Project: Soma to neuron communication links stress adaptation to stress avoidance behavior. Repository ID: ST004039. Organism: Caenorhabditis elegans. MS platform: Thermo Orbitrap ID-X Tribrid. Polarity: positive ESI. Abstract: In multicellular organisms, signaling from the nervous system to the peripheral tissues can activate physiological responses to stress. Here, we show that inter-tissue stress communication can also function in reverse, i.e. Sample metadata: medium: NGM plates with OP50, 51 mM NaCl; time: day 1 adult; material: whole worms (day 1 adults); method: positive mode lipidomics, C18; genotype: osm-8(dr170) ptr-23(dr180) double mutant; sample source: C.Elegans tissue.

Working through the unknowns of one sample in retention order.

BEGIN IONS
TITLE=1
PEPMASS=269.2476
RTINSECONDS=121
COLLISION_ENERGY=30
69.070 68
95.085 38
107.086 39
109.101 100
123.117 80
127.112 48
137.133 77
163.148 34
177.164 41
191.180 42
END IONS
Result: C17H33O2+; most likely C17H32O2 as [M+H]+. No structure assigned. (p = 0.83) The spectrum may be mixed.
Peak assignments: 191.180 C14H23+ (loss of C3H10O2); 137.133 C10H17+ (loss of C7H16O2); 127.112 C8H15O+ (loss of C9H18O); 123.117 C9H15+ (loss of C8H18O2); 109.101 C8H13+ (loss of C9H20O2); 107.086 C8H11+ (loss of C9H22O2); 95.085 C7H11+ (loss of C10H22O2); 69.070 C5H9+
Candidates for C17H32O2 [M+H]+, with the chance of each: CC(O)CC1C(C)(O)CCC2C(C)(C)CCCC21C (16%); none of these (84%)

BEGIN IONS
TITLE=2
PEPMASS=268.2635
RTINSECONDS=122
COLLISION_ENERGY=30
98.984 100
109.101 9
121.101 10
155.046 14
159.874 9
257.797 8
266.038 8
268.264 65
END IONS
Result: Tentative composition C17H34NO+. A better scan would help confirm this. Some main peaks are unassigned, so the spectrum may be mixed.

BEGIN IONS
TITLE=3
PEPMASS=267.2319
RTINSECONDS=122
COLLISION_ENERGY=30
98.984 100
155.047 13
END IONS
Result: Tentative composition C17H31O2+. A better scan would help confirm this. Some main peaks are unassigned, so the spectrum may be mixed. The spectrum may be mixed.

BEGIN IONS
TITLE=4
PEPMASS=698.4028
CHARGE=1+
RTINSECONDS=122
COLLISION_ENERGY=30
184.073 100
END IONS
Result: Tentatively the lipid PS 30:5 (C36H60NO10P, [M+H]+). (p = 0.62).
Peak assignments: 184.073 C5H15NO4P+

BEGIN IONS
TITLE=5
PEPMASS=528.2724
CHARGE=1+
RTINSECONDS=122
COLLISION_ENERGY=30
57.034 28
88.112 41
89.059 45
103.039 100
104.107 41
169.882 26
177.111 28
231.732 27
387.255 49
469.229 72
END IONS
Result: Small ions: 104.107 C5H14NO+, 103.039 C4H7O3+, 89.059 C4H9O2+, 88.112 C5H14N+, 57.034 C3H5O+.

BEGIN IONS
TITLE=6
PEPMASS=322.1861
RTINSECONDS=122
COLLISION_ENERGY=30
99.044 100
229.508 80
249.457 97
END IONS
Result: Tentative composition C14H28NO7+. This ion alone may not settle the call. Some main peaks are unassigned, so the spectrum may be mixed.

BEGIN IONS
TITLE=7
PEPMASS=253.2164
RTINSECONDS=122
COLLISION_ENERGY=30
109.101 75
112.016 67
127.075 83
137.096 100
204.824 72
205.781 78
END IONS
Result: Tentative composition C16H29O2+. (p = 0.78) The spectrum may be mixed.
Peak assignments: 137.096 C9H13O+ (loss of C7H16O); 127.075 C7H11O2+ (loss of C9H18); 109.101 C8H13+ (loss of C8H16O2)

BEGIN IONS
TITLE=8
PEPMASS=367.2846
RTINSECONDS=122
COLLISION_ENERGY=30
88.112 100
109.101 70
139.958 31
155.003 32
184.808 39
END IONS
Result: Tentative composition C22H39O4+. This ion alone may not settle the call. Some main peaks are unassigned, so the spectrum may be mixed. The spectrum may be mixed.

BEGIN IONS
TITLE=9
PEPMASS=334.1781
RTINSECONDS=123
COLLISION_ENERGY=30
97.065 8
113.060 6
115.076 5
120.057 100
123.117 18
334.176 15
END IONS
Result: Ranked ion formulas (unconfirmed): C15H29NO5P+ (87% of fragment height); C16H29ClNO4+ (83% of fragment height). If right, neutral C15H28NO5P, [M+H]+. If C15H29NO5P+: main product ions: 123.117 C9H15+, 115.076 C6H11O2+, 113.060 C6H9O2+, 97.065 C6H9O+. The spectrum may be mixed.

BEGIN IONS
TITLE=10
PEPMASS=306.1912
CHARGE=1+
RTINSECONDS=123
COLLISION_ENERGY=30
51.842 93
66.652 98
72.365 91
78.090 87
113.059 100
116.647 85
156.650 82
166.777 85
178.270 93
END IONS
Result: Tentative composition C14H28NO6+. A better scan would help confirm this. Some main peaks are unassigned, so the spectrum may be mixed.

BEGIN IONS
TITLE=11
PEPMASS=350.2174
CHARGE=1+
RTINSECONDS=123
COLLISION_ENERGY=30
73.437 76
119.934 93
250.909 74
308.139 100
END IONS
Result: Composition C16H32NO7+; not identified further. A better scan would help confirm this. Some main peaks are unassigned, so the spectrum may be mixed.

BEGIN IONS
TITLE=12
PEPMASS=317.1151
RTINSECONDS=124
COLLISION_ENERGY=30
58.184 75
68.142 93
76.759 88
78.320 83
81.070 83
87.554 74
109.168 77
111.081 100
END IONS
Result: Composition C16H22KO4+; not identified further. This ion alone may not settle the call. Some main peaks are unassigned, so the spectrum may be mixed.

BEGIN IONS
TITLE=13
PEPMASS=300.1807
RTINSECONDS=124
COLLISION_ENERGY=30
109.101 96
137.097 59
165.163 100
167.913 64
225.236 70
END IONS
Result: Tentative composition C15H26NO5+. (p = 0.51) The spectrum may be mixed.
Peak assignments: 165.163 C12H21+ (loss of C3H5NO5); 137.097 C9H13O+ (loss of C6H13NO4); 109.101 C8H13+ (loss of C7H13NO5)

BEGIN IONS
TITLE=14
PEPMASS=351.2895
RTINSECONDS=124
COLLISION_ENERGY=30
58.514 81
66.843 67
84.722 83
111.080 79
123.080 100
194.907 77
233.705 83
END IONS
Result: Tentative composition C22H39O3+. A better scan would help confirm this. Some main peaks are unassigned, so the spectrum may be mixed. The spectrum may be mixed.

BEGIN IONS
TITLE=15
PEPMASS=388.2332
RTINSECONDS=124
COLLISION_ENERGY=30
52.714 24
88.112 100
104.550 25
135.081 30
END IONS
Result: Tentative composition C19H34NO7+. This ion alone may not settle the call. (p = 0.75) The spectrum may be mixed.
Peak assignments: 135.081 C9H11O+; 88.112 C5H14N+
